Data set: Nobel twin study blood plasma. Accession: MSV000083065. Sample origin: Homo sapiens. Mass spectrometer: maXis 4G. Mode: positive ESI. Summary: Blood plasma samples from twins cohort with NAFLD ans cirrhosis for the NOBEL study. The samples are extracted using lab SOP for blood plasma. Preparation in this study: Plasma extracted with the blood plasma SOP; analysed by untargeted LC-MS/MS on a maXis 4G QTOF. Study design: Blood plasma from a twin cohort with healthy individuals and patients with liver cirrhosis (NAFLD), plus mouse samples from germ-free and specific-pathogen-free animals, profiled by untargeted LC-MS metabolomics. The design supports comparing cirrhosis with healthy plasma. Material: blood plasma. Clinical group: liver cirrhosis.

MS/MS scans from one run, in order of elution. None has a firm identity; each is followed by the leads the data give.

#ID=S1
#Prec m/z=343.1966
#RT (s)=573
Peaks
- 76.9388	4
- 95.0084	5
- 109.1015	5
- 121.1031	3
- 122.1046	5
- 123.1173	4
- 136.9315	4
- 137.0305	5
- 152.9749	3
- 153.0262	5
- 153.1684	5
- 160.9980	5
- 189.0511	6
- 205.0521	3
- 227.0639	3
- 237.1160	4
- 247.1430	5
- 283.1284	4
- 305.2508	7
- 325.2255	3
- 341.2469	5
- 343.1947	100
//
Small ions: 123.1173 C9H15+, 109.1015 C8H13+.

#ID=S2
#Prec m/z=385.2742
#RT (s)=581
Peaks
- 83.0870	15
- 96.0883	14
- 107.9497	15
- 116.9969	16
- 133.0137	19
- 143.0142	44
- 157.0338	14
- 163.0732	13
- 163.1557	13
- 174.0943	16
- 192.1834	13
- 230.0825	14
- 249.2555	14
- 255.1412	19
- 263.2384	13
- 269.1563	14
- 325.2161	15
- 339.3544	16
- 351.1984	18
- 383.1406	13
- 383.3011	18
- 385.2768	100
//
Small ions: 163.1557 C6H19N4O+.

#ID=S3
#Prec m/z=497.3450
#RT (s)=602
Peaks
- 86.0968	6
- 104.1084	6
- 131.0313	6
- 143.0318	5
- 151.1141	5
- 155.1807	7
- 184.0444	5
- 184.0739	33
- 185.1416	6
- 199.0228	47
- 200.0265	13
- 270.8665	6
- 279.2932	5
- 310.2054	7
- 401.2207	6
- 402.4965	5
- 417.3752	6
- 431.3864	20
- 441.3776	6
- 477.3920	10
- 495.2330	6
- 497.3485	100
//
Small ions: 155.1807 C11H23+, 86.0968 C5H12N+.

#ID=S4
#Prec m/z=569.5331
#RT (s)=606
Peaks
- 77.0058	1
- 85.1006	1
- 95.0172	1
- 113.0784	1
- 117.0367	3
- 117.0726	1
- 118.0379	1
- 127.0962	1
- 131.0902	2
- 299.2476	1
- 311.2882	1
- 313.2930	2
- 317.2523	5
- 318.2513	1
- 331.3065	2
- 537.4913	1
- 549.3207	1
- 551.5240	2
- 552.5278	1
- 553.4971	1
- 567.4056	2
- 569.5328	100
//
Losses from the precursor: H2O to 551.5240. Small ions: 85.1006 C6H13+.

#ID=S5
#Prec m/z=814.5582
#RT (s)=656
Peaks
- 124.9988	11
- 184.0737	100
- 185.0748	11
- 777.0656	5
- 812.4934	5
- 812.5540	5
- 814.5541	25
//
Likely the lipid PC 36:4;O2 (C44H80NO10P, [M+H]+). Estimated probability 0.74.
Fragment ions: 184.0737: C5H15NO4P+; 814.5541: precursor

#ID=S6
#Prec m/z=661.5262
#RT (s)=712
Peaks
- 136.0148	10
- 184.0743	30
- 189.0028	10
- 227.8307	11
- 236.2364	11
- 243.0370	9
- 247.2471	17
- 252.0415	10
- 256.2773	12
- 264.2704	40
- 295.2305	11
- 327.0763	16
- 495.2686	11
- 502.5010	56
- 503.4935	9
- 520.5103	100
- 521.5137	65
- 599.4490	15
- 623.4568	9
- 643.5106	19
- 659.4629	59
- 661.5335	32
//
The ion is C36H74N2O6P+. This scan alone may not settle the call. Estimated probability 0.97.
Fragment ions: 184.0743: C5H15NO4P+; 264.2704: C18H34N+; 502.5010: C34H64NO+; 503.4935: C33H63N2O+; 520.5103: C34H66NO2+; 661.5335: precursor

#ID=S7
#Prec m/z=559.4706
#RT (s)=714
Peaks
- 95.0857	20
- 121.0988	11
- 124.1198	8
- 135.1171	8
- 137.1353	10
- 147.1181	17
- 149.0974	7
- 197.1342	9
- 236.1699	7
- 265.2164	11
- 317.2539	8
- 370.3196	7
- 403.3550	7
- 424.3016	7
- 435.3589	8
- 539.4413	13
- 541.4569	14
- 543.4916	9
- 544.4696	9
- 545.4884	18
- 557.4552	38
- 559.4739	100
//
Tentative composition C36H63O4+. This scan alone may not settle the call.

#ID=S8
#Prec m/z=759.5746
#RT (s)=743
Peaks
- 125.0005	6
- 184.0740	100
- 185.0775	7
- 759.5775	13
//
A weak lead: PC 34:2, C42H80NO8P, [M+H]+. The selected precursor is its M+1 isotope peak. Estimated probability 0.50.

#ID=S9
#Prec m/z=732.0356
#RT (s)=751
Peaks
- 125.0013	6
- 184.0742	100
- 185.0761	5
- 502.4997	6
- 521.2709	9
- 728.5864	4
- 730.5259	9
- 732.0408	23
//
Candidate ion formulas, none certain: C18H28N3O22P2S+, score 0.14.

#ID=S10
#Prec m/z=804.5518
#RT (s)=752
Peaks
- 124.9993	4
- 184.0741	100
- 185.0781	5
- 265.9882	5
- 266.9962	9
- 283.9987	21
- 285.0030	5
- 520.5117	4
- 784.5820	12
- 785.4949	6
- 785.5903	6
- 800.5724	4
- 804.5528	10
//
Likely the lipid PC 38:7 (C46H78NO8P, [M+H]+). Estimated probability 0.74.
Fragment ions: 124.9993: C2H6O4P+; 184.0741: C5H15NO4P+; 520.5117: C34H66NO2+; 804.5528: precursor

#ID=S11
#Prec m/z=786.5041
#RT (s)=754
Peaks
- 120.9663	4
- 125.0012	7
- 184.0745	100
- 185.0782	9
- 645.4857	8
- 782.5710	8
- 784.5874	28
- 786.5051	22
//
Tentative composition C43H74NNaO8P+. Class: Glycerophospholipids. Estimated probability 0.81.
Fragment ions: 125.0012: C2H6O4P+; 786.5051: precursor

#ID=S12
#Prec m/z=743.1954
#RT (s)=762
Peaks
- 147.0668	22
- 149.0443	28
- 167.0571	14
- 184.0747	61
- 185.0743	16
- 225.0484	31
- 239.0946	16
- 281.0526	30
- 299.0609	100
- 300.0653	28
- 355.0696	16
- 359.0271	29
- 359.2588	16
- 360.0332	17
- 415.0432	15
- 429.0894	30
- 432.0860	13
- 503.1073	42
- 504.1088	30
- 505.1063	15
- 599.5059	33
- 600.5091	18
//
Not annotated.

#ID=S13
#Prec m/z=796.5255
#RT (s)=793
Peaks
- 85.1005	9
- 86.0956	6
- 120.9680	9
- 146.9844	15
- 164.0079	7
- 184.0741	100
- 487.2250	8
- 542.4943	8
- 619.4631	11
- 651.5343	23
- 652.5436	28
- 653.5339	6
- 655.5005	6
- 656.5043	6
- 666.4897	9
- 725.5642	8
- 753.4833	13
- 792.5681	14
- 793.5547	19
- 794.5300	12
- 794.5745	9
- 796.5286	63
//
Tentative composition C42H80KNO8P+. Another ion of the same compound would help confirm this. Estimated probability 0.63.
Fragment ions: 85.1005: C6H13+; 487.2250: C22H41KO7P+; 542.4943: C36H64NO2+; 619.4631: C36H69KO3P+; 753.4833: C40H75KO8P+; 796.5286: precursor

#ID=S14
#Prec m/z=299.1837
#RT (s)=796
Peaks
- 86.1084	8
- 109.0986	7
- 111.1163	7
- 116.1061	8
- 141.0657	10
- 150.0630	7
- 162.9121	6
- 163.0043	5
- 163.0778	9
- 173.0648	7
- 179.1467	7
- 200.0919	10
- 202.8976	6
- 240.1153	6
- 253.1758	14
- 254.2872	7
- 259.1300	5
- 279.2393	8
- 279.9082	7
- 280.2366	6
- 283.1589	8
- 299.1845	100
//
Small ions: 111.1163 C8H15+.

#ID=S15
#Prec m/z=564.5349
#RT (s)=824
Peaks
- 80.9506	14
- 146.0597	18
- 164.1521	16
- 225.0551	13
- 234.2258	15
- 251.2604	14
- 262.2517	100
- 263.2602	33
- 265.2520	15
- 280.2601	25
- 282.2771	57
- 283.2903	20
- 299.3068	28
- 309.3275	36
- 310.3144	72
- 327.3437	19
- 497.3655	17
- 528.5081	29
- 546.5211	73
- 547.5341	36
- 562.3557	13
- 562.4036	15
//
The ion is C36H70NO3+.

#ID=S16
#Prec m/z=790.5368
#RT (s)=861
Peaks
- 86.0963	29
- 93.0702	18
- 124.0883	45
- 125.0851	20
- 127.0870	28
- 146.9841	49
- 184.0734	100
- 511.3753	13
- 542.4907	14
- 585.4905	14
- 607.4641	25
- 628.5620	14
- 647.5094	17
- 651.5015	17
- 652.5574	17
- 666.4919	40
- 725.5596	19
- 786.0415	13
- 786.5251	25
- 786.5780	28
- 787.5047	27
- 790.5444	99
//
Tentative composition C45H77NO8P+. This scan alone may not settle the call. Estimated probability 0.70.
Fragment ions: 86.0963: C5H12N+; 93.0702: C7H9+; 146.9841: C4H4O4P+; 184.0734: C5H15NO4P+; 511.3753: C26H56O7P+; 585.4905: C38H65O4+; 790.5444: precursor

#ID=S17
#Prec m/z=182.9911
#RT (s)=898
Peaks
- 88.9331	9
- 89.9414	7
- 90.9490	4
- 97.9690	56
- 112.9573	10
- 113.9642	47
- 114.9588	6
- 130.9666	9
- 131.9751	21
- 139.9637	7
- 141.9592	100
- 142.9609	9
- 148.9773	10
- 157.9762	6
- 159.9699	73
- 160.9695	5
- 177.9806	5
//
Likely inorganic or metal-containing ion. Estimated probability 0.80.

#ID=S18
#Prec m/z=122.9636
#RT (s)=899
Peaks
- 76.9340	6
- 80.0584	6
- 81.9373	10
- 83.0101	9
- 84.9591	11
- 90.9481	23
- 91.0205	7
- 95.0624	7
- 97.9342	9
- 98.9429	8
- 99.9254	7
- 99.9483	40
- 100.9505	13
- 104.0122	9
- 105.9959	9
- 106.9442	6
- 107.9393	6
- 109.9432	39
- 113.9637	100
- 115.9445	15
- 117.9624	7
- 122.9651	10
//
Likely inorganic or metal-containing ion. Estimated probability 0.80.

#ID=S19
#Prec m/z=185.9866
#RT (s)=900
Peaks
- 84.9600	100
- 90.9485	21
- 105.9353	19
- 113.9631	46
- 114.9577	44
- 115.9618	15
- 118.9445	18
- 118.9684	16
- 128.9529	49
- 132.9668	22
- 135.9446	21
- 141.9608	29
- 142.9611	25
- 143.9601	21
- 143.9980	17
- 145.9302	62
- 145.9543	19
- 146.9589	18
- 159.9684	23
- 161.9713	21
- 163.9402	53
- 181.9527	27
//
Likely inorganic or metal-containing ion. Estimated probability 0.80.

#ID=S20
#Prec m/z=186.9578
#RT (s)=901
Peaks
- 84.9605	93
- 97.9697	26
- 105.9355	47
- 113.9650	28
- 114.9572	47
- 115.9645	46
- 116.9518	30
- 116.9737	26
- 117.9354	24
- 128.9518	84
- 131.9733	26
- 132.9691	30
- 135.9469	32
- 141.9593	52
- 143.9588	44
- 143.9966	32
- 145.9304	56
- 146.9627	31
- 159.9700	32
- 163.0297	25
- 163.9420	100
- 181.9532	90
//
Likely inorganic or metal-containing ion. Estimated probability 0.80.
